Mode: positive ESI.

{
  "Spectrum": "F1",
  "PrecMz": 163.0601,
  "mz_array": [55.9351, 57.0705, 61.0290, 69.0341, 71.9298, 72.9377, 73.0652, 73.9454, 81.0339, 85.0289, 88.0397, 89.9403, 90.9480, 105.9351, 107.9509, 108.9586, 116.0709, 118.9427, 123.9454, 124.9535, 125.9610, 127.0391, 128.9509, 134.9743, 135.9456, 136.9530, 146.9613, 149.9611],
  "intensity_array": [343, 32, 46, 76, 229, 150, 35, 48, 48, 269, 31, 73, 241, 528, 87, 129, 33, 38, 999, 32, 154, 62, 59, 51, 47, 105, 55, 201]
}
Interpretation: Likely inorganic or metal-containing ion. Confidence 0.80. RT 92 s.

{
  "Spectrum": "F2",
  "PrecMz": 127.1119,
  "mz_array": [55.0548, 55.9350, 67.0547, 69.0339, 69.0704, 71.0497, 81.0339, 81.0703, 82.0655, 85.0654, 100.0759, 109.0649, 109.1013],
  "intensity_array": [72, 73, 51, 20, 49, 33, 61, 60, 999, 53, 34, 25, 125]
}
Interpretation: C8H15O+; most likely C8H14O as [M+H]+. No structure assigned. Some main peaks are unassigned, so the spectrum may be mixed. RT 95 s.

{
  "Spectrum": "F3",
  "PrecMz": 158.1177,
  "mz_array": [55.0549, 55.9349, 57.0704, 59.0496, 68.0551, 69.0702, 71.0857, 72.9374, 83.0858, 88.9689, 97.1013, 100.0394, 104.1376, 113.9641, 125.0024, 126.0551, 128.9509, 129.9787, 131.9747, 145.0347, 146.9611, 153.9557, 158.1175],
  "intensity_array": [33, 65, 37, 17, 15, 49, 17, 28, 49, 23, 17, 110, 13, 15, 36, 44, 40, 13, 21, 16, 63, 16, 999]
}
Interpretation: Tentative composition C8H16NO2+. RT 90 s.

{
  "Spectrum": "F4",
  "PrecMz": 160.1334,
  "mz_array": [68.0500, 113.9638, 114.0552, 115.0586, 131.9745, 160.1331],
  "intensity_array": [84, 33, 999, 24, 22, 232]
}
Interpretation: Tentative composition C8H18NO2+. Some main peaks are unassigned, so the spectrum may be mixed. RT 95 s.

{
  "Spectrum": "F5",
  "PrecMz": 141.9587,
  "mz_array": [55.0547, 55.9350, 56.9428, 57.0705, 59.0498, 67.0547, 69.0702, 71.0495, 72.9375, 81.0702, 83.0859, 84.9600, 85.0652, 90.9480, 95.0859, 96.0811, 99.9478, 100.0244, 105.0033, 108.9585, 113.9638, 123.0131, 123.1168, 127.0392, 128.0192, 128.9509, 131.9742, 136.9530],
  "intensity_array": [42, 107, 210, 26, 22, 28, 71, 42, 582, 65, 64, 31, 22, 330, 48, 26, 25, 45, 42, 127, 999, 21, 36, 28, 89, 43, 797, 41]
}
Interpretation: Likely iron adduct ion: FeC3H4NO2+. Confidence 0.93. RT 91 s.

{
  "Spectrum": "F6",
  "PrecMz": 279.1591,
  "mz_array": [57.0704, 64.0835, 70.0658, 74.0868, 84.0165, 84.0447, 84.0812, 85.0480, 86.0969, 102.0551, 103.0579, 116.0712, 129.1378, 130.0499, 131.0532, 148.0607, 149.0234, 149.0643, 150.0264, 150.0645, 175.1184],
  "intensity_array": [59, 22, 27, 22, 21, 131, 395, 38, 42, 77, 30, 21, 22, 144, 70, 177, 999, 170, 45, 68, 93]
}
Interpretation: Fragments with one fitting formula: 102.0551 C4H8NO2+, 84.0812 C5H10N+, 84.0447 C4H6NO+, 57.0704 C4H9+. Formula: undetermined. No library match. RT 93 s.

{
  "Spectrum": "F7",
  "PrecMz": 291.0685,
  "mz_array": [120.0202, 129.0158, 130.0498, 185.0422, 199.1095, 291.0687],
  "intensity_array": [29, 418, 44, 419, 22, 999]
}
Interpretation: C9H16NaO9+; most likely C9H16O9 as [M+Na]+. No structure assigned. Confidence 0.88. RT 92 s.
Ranked candidates for C9H16O9 [M+Na]+: 30% 2-(beta-mannosyl)-glyceric acid, O=C(O)C(CO)OC1OC(CO)C(O)C(O)C1O; 12% beta-mannosylglycerate, O=C(OC1OC(CO)C(O)C(O)C1O)C(O)CO; 4% O=C(O)OCCOC1OC(CO)C(O)C(O)C1O; 3% O=C(O)C(O)COC1OC(CO)C(O)C(O)C1O (in silico); 51% not listed
Annotated peaks: 129.0158: C3H6NaO4+ (C6H10O5 lost); 185.0422: C6H10NaO5+ (C3H6O4 lost); 291.0687: C9H16NaO9+ precursor

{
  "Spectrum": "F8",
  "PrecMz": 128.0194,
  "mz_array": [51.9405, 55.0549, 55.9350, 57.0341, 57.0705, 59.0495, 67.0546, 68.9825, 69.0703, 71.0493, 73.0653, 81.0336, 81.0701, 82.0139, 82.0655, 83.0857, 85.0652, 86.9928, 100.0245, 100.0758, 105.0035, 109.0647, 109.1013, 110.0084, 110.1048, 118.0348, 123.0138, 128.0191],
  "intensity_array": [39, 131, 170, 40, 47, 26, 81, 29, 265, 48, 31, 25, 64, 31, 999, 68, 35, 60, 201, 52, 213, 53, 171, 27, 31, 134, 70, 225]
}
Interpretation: Neutral losses: CO to 100.0245. Formula: undetermined. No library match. RT 88 s.

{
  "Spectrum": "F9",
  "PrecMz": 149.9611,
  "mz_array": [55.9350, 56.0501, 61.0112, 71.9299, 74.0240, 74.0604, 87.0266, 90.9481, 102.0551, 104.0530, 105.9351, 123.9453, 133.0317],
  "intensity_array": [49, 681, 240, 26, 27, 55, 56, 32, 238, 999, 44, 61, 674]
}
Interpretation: Formula: undetermined. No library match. RT 87 s.

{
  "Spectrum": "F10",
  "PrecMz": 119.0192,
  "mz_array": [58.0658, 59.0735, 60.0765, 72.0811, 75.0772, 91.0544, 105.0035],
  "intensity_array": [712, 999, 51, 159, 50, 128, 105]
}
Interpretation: Formula: undetermined. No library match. RT 86 s.

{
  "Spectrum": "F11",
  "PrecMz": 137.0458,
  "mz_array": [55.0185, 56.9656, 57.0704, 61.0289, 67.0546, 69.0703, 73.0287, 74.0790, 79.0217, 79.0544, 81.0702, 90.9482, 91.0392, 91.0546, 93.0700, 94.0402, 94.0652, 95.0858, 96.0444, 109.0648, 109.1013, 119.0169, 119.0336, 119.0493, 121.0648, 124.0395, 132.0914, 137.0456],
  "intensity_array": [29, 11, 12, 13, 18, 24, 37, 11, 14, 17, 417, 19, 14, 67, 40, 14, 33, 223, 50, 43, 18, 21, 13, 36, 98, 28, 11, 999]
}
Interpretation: The ion is C5H5N4O+. A better scan would help confirm this. RT 86 s.

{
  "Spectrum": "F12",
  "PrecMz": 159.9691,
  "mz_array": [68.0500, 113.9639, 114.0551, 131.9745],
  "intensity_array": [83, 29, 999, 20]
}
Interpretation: Formula: undetermined. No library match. RT 87 s.

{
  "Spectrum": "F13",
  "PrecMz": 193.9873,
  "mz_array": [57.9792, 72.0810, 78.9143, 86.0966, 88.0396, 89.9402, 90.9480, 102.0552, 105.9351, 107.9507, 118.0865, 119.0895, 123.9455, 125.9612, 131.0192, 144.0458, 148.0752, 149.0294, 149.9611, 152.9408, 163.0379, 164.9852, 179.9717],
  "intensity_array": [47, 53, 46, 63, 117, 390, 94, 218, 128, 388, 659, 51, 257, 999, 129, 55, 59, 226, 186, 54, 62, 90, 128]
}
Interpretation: Likely inorganic or metal-containing ion. Confidence 0.80. RT 85 s.

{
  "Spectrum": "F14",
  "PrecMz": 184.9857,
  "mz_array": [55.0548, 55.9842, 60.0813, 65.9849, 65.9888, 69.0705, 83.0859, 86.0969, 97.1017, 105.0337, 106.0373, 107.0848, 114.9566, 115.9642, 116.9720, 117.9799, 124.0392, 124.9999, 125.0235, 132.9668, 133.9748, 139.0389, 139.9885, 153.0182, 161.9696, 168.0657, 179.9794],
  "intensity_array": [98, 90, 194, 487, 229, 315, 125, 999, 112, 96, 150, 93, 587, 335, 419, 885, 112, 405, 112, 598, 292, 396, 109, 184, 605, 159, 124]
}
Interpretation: Likely inorganic or metal-containing ion. A better scan would help confirm this. Confidence 0.78. RT 89 s.

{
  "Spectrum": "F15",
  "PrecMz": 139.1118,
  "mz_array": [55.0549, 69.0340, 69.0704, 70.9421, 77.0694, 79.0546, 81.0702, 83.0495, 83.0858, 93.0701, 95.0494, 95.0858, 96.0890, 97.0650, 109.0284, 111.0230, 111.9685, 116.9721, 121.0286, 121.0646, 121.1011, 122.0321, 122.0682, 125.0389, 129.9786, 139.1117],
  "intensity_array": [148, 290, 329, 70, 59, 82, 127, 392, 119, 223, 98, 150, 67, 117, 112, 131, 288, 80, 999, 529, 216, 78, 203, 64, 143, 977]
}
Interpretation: The ion is C9H15O+. RT 89 s.

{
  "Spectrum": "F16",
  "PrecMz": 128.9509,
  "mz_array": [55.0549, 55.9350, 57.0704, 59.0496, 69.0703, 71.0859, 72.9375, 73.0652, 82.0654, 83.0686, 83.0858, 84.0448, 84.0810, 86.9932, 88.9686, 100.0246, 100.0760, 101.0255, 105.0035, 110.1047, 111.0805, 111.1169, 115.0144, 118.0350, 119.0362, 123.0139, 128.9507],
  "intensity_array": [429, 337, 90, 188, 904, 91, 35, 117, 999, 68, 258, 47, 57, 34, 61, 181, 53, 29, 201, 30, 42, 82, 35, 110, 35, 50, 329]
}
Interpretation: Tentative composition C2H3Cl2O2+. The call may need more than this one scan. Some main peaks are unassigned, so the spectrum may be mixed. RT 88 s.

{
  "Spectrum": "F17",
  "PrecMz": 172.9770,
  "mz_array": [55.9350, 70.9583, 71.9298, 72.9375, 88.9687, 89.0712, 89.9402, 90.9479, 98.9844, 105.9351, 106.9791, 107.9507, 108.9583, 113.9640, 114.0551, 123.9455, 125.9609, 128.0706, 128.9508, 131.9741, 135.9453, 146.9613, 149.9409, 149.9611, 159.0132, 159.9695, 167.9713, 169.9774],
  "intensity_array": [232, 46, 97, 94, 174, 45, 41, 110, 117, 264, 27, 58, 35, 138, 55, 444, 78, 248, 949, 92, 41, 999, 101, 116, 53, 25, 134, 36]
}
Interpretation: Likely inorganic or metal-containing ion. Confidence 0.80. RT 88 s.

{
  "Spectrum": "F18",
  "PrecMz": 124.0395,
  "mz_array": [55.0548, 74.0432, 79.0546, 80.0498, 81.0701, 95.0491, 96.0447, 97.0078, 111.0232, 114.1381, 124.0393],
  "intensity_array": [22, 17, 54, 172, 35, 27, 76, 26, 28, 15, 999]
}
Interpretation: [M+H]+ of C6H5NO2; best candidate, uncertain: nicotinic acid, O=C(O)c1cccnc1. Likely class: Pyridines and derivatives. A better scan would help confirm this. Confidence 0.56. RT 96 s.
Ranked candidates for C6H5NO2 [M+H]+: 56% nicotinic acid, O=C(O)c1cccnc1; 9% Isonicotinic acid, O=C(O)c1ccncc1; 4% 1,4-dihydrofuro[3,4-b]pyrrol-6-one, O=C1OCc2cc[nH]c21; 31% not listed
Annotated peaks: 80.0498: C5H6N+ (CO2 lost); 96.0447: C5H6NO+ (CO lost); 124.0393: C6H6NO2+ precursor

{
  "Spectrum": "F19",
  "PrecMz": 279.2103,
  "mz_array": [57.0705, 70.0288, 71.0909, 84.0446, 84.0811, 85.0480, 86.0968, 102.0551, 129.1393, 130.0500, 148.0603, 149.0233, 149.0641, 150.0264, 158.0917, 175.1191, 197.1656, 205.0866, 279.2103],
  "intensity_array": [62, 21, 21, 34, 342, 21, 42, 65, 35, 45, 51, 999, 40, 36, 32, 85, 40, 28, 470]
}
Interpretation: Fragments with one fitting formula: 57.0705 C4H9+. Formula: undetermined. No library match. RT 93 s.

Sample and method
Sample origin: Pavona decussata
Mass spectrometer: ThermoTM Q-ExactiveTM mass spectrometer
Study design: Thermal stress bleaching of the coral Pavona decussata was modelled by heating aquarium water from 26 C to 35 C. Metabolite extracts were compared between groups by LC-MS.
Preparation in this study: Coral metabolite extracts analysed by UPLC coupled to quadrupole-Orbitrap mass spectrometry (Q Exactive).
Material: coral
Title: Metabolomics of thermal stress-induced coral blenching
